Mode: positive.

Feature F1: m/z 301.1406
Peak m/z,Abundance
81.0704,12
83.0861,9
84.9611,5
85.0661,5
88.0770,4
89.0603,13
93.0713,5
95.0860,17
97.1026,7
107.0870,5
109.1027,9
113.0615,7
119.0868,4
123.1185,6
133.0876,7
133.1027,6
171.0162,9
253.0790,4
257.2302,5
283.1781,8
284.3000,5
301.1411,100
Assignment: Likely formula C16H22O4 ([M+Na]+, ion C16H22NaO4+). RT 5.0 min.

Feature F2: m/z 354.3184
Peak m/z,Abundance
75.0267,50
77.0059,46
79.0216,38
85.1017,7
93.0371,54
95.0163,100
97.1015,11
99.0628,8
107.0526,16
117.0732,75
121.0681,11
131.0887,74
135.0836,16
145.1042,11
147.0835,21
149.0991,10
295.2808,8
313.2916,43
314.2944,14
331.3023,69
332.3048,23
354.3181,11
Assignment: Low-mass fragments fit 97.1015 C7H13+, 85.1017 C6H13+. No formula scored well. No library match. RT 5.1 min.

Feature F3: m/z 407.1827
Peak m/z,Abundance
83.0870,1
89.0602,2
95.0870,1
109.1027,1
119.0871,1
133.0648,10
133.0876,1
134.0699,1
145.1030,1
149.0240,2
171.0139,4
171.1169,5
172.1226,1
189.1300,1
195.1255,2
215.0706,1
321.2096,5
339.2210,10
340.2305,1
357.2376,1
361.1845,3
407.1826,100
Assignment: Low-mass fragments fit 171.1169 C13H15+, 89.0602 C4H9O2+. No formula scored well. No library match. RT 5.1 min.

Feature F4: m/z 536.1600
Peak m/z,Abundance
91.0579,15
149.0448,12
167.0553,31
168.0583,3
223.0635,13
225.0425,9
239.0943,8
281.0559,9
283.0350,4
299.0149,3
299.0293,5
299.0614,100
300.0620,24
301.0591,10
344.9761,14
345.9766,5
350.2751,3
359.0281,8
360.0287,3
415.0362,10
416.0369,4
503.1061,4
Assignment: Reads as siloxane background ion. (p = 0.95). RT 5.1 min.

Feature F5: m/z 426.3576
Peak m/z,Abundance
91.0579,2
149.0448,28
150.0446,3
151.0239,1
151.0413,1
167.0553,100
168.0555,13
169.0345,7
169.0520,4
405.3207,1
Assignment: Reads as siloxane background ion. (p = 0.95). RT 5.2 min.

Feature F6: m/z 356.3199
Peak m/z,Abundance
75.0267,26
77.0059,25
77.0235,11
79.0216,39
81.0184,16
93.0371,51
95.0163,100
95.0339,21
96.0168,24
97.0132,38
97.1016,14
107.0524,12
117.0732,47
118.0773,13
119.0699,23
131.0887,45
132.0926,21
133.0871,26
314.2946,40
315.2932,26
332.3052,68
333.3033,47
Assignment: Low-mass fragments fit 119.0699 C5H11O3+, 97.1016 C7H13+, 77.0235 C2H5O3+. No formula scored well. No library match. RT 5.2 min.

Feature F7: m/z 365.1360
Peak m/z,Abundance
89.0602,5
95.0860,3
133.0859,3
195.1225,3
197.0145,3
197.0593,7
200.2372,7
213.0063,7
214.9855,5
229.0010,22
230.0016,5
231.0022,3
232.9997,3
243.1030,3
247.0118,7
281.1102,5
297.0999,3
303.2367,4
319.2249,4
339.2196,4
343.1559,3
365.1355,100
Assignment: Best ion formula, uncertain: C20H22NaO5+. A better scan would help confirm this. RT 5.2 min.

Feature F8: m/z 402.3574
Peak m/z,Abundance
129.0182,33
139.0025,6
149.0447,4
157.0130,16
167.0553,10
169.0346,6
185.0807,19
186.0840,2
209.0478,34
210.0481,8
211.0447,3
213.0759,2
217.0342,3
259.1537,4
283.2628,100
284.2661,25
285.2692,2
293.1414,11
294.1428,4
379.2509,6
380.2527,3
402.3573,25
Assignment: Best ion formula, uncertain: C23H48NO4+. RT 5.3 min.

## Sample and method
Mass spectrometer: Q Exactive
Study design: Soil collected beneath the left hip of two human corpses in a forensic decomposition study was sampled at multiple time points after placement. The design follows soil metabolite changes over days of decomposition, including before and after rupture.
Run type: blank
Title: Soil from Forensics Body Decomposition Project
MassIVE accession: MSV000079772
